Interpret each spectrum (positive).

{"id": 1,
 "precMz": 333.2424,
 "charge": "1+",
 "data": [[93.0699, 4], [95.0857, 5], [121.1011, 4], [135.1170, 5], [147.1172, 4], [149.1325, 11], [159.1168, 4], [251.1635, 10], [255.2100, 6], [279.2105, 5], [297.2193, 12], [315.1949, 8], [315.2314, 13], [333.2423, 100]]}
Mass differences fit H2O to 315.2314, 3 H2O to 279.2105. Likely formula C21H32O3 ([M+H]+, ion C21H33O3+). Estimated probability 0.85. RT 13.2 min.
Chance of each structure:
- Alfaxalone, CC(=O)C1CCC2C3CCC4CC(O)CCC4(C)C3C(=O)CC12C as [M+H]+ (44%)
- CC(=O)C12OC1CC1C3CCC4CC(O)CCC4(C)C3CCC12C as [M+H]+ (11%)
- 5beta-dihydrodeoxycorticosterone, CC12CCC(=O)CC1CCC1C2CCC2(C)C(C(=O)CO)CCC12 as [M+H]+ (8%)
- Tetrahydrodeoxycortisol, CC12CCC(O)CC1CCC1C2CCC2(C)C1CCC2(O)C(=O)CO as [M+H-H2O]+ (6%)
- CC(=O)C1CCC2C3CC(=O)C4CC(O)CCC4(C)C3CCC12C as [M+H]+ (4%)
- none of these (27%)

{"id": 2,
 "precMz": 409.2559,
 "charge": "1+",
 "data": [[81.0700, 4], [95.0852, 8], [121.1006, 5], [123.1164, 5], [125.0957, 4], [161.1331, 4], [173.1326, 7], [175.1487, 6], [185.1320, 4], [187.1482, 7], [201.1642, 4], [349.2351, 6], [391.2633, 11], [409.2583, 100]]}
Mass differences fit C2H4O2 to 349.2351. Fragments with one fitting formula: 173.1326 C13H17+, 125.0957 C8H13O+, 123.1164 C9H15+, 121.1006 C9H13+, 95.0852 C7H11+, 81.0700 C6H9+. RT 13.3 min.

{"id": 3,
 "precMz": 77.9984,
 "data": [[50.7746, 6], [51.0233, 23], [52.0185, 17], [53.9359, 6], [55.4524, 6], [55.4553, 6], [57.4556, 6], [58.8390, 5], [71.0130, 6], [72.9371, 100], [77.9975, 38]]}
Likely inorganic or metal-containing ion. Estimated probability 0.80. RT 13.3 min.

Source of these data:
Species: Homo sapiens
Method: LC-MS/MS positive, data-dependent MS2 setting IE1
Material: stool
Treatment: vegan diet
Extract: wet
Dataset: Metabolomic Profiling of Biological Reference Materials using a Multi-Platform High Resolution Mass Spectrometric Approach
Tags: Metabolomics, Biofluid
